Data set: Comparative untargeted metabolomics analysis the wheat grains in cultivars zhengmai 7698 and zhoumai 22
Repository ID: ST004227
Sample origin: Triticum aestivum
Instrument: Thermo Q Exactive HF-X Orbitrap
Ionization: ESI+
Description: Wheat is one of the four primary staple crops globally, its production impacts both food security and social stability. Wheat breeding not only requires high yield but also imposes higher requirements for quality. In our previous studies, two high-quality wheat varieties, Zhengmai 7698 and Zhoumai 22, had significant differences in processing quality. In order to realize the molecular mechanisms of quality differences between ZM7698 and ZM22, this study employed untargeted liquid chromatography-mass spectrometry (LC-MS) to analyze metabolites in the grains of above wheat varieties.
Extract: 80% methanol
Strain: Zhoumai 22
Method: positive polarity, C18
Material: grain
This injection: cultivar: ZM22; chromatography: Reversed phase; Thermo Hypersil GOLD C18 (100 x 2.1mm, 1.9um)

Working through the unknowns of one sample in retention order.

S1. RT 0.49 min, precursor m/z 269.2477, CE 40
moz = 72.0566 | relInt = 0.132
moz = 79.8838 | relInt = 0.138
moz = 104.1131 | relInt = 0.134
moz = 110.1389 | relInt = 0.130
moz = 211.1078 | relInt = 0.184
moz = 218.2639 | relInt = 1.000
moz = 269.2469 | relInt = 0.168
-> Ion formula probably C17H33O2+. This scan alone may not settle the call. Some main peaks are unassigned, so the spectrum may be mixed. The spectrum may be mixed.

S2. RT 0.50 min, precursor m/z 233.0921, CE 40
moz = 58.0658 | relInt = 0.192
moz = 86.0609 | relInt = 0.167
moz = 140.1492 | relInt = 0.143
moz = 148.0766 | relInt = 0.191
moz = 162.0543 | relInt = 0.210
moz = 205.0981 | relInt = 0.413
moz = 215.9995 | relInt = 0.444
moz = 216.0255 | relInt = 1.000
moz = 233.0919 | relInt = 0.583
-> Ion formula probably C12H13N2O3+. The spectrum may be mixed.

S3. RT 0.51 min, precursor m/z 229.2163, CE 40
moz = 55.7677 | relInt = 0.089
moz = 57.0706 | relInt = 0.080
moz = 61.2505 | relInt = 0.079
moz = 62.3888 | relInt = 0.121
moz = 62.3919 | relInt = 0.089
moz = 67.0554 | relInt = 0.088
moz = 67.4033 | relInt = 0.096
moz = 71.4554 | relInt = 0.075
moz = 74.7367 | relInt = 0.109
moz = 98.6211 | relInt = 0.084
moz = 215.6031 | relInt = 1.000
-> Composition C14H29O2+; not identified further. This scan alone may not settle the call. Some main peaks are unassigned, so the spectrum may be mixed. The spectrum may be mixed.

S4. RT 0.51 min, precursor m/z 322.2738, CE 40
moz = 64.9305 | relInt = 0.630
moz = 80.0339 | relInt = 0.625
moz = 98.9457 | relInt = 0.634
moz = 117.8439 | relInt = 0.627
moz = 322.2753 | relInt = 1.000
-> Ion formula probably C20H36NO2+. Some main peaks are unassigned, so the spectrum may be mixed.

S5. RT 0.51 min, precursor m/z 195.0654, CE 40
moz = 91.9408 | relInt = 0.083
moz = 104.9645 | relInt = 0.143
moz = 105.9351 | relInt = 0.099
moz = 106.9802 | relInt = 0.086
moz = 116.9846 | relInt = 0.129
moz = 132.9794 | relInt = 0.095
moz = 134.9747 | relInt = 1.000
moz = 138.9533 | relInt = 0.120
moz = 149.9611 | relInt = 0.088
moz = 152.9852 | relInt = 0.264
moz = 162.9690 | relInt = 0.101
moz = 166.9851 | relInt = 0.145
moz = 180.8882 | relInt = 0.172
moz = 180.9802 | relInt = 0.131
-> Composition C10H11O4+; not identified further. This scan alone may not settle the call. Some main peaks are unassigned, so the spectrum may be mixed. The spectrum may be mixed.

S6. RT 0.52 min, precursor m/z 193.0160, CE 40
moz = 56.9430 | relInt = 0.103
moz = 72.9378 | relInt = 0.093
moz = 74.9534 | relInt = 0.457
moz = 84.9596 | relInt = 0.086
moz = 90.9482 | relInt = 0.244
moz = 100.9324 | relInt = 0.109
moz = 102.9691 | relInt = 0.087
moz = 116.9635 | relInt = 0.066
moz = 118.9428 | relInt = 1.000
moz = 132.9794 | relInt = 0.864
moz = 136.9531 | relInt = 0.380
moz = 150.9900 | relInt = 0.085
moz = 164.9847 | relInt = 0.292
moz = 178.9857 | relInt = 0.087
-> Reads as inorganic or metal-containing ion.

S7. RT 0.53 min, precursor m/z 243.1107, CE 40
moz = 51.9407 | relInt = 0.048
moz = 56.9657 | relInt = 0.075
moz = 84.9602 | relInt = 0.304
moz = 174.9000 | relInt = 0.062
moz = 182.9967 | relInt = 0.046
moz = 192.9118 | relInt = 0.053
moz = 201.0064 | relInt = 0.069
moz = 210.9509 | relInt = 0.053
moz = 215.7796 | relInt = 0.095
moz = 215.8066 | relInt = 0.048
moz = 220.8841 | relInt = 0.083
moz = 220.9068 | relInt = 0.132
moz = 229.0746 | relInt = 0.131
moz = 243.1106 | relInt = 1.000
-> Composition C12H16N2NaO2+; not identified further. Another ion of the same compound would help confirm this.

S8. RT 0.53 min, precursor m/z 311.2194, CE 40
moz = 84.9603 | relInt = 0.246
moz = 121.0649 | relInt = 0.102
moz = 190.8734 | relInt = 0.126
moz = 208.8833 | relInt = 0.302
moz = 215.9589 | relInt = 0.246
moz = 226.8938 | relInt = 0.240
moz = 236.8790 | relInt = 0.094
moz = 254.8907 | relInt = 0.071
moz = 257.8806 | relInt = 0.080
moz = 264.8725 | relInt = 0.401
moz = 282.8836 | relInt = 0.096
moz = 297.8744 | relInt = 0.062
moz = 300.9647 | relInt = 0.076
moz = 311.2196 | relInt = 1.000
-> Ion formula probably C16H32NaO4+. Another ion of the same compound would help confirm this. Some main peaks are unassigned, so the spectrum may be mixed. The spectrum may be mixed.

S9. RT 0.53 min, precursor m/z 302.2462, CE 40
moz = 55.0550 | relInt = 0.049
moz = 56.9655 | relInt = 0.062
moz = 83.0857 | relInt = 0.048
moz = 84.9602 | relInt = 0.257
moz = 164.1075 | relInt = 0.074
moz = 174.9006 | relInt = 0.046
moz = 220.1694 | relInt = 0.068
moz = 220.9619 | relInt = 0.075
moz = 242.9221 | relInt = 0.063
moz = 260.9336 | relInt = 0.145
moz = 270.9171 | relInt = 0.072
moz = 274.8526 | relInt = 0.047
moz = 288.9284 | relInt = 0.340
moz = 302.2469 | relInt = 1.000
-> Small ions: 83.0857 C6H11+, 55.0550 C4H7+. Formula: undetermined. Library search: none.

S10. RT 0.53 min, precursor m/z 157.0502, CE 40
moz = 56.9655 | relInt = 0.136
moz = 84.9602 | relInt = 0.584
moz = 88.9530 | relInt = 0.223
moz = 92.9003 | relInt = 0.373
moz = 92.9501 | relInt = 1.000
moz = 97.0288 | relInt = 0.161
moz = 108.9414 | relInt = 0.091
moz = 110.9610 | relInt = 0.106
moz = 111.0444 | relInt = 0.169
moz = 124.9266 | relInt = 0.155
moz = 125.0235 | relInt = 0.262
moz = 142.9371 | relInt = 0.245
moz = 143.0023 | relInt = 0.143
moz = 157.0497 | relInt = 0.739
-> Ion formula probably C7H9O4+. This scan alone may not settle the call. Some main peaks are unassigned, so the spectrum may be mixed. The spectrum may be mixed.

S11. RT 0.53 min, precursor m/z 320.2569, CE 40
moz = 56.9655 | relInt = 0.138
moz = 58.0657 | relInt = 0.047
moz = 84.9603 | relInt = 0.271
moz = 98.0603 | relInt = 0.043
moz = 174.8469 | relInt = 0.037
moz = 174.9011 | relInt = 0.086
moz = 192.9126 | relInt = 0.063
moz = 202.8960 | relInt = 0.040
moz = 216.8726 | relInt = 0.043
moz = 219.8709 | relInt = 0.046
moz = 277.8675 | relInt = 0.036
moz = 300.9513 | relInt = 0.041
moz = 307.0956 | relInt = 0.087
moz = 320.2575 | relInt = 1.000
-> Small ions: 98.0603 C5H8NO+, 58.0657 C3H8N+. Formula: undetermined. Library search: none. The spectrum may be mixed.

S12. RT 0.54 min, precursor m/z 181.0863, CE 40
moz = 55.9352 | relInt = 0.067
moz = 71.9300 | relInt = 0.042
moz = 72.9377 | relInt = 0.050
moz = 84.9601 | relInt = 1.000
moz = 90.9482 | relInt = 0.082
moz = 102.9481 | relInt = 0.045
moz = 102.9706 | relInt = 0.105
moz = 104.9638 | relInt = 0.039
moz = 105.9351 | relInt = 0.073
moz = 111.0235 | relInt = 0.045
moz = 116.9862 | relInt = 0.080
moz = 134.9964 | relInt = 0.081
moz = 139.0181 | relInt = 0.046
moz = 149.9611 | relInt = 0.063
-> Ion formula probably C10H13O3+. Another ion of the same compound would help confirm this. Some main peaks are unassigned, so the spectrum may be mixed. The spectrum may be mixed.

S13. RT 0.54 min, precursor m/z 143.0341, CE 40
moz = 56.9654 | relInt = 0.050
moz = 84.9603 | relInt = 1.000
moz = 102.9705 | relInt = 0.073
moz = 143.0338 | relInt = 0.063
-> Ion formula probably C6H7O4+. Another ion of the same compound would help confirm this. Some main peaks are unassigned, so the spectrum may be mixed.

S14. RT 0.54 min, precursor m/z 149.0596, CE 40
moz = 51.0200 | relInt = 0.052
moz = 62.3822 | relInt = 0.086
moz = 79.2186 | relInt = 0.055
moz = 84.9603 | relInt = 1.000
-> Reads as inorganic or metal-containing ion. This scan alone may not settle the call. The spectrum may be mixed.

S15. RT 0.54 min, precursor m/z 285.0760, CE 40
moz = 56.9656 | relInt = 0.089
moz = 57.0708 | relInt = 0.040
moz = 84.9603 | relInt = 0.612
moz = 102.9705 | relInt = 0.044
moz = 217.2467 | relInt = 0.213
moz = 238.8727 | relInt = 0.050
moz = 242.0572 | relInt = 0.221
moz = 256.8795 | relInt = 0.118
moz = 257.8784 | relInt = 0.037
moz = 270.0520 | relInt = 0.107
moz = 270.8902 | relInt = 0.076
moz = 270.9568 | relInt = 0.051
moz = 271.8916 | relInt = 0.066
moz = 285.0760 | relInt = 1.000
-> Composition C16H13O5+; not identified further. This scan alone may not settle the call. The spectrum may be mixed.

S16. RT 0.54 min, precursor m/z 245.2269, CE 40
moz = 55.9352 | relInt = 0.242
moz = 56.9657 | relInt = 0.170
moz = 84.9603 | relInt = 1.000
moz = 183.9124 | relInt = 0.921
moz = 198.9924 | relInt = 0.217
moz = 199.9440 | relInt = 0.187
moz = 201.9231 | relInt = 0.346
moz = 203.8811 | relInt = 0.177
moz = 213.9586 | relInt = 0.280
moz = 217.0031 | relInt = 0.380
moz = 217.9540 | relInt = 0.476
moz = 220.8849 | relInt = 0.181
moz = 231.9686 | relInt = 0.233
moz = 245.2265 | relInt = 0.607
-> Ion formula probably C18H29+. Another ion of the same compound would help confirm this. Some main peaks are unassigned, so the spectrum may be mixed. The spectrum may be mixed.

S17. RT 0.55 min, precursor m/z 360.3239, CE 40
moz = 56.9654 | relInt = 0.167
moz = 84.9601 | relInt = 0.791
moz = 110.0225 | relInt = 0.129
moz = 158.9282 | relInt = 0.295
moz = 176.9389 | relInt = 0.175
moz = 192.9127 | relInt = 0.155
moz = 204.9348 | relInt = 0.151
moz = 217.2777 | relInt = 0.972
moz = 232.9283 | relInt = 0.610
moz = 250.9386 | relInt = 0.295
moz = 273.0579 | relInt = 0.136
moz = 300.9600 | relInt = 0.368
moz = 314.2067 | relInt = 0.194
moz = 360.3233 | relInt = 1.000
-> Composition C22H43NNaO+; not identified further. Another ion of the same compound would help confirm this. Some main peaks are unassigned, so the spectrum may be mixed.

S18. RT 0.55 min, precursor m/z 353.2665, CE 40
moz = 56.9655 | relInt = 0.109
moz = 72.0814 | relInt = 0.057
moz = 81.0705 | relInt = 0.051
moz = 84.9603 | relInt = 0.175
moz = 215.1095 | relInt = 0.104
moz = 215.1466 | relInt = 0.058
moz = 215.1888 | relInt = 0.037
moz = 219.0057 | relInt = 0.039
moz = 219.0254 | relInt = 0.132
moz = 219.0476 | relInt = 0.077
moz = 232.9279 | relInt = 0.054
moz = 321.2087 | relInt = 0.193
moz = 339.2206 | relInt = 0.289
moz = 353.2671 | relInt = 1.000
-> Ion formula probably C19H38NaO4+. Another ion of the same compound would help confirm this. Some main peaks are unassigned, so the spectrum may be mixed.

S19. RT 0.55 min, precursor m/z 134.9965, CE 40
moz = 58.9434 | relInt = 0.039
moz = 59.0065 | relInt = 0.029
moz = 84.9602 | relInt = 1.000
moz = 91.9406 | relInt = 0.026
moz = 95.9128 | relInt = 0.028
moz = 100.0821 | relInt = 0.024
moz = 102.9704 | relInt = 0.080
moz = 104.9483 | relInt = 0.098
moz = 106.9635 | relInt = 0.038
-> Reads as inorganic or metal-containing ion.

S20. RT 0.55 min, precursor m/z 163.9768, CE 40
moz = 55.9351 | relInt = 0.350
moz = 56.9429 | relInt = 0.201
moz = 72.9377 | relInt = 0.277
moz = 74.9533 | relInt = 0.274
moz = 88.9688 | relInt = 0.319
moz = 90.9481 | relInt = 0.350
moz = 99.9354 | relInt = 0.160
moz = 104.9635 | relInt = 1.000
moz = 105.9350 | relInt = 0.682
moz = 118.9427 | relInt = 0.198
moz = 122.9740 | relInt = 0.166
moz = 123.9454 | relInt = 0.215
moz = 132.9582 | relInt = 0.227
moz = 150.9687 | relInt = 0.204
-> Reads as inorganic or metal-containing ion.

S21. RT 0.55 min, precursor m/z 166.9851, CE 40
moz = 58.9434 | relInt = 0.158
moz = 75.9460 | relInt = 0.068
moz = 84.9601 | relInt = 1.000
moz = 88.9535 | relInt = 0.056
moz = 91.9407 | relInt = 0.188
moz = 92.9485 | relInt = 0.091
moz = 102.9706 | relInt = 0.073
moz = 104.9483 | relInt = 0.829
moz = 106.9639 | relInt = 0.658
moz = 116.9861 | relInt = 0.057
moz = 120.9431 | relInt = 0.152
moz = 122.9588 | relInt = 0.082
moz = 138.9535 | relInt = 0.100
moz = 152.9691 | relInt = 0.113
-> Reads as inorganic or metal-containing ion.

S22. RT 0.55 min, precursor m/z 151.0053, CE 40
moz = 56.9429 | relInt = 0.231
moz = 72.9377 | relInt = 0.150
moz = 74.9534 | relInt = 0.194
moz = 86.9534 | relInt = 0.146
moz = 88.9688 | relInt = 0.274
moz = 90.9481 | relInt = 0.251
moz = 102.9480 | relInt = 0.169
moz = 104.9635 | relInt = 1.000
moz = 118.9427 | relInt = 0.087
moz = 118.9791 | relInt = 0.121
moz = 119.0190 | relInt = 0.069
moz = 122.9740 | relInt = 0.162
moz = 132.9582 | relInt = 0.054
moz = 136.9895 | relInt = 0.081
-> Reads as inorganic or metal-containing ion.

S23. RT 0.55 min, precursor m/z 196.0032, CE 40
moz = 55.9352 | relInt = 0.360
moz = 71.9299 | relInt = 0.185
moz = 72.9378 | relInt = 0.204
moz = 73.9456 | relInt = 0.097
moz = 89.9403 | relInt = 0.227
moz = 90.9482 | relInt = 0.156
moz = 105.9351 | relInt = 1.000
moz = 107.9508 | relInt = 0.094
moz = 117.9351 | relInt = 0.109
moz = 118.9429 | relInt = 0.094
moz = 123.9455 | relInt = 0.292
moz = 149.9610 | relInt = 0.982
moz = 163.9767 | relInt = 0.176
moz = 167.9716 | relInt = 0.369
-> Reads as inorganic or metal-containing ion.

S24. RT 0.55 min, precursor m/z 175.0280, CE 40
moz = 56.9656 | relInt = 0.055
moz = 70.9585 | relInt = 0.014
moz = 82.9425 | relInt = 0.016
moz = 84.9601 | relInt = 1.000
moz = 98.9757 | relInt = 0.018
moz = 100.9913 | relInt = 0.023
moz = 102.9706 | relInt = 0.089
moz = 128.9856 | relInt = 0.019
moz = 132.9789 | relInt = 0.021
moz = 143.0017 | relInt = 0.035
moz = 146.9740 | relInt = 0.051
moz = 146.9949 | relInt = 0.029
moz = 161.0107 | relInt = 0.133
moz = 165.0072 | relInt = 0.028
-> Reads as inorganic or metal-containing ion.

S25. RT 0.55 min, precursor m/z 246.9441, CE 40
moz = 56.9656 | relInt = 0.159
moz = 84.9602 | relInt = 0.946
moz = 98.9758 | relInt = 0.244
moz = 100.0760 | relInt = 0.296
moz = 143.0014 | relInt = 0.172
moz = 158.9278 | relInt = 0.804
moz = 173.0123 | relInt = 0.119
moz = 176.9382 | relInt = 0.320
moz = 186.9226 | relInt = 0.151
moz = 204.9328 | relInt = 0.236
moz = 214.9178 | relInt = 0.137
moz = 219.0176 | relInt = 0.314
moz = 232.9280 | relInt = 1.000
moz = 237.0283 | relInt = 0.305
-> Reads as inorganic or metal-containing ion.

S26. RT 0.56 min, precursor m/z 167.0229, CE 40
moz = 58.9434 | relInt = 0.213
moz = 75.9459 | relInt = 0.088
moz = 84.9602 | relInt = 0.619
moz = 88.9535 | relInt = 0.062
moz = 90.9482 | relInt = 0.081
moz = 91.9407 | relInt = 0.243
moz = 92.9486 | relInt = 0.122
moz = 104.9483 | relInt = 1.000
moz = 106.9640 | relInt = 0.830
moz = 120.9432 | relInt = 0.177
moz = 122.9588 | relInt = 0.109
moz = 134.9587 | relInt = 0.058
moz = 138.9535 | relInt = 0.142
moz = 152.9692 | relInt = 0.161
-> Reads as inorganic or metal-containing ion. The spectrum may be mixed.

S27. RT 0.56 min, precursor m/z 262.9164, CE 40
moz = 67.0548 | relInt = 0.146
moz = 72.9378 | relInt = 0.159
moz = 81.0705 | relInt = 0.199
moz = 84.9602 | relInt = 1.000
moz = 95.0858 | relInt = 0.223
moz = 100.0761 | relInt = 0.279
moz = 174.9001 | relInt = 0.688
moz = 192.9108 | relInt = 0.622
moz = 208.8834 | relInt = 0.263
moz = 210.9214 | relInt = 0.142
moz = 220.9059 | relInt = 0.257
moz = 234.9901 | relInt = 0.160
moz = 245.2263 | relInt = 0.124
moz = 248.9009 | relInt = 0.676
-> Reads as inorganic or metal-containing ion. The spectrum may be mixed.

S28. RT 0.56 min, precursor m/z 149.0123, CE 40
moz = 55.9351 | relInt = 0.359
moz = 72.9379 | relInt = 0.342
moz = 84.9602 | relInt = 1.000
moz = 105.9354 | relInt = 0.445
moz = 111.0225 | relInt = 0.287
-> Reads as inorganic or metal-containing ion.

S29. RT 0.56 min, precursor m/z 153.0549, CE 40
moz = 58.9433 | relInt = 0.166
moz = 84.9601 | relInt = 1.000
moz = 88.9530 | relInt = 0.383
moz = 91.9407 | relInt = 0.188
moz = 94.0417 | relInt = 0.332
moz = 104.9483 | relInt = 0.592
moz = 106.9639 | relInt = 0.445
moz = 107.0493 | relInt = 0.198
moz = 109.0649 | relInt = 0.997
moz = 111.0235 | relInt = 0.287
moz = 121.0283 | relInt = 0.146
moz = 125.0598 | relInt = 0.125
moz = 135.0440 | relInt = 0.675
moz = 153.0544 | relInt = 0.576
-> Likely formula C8H8O3 ([M+H]+, ion C8H9O3+). Some main peaks are unassigned, so the spectrum may be mixed. The spectrum may be mixed.
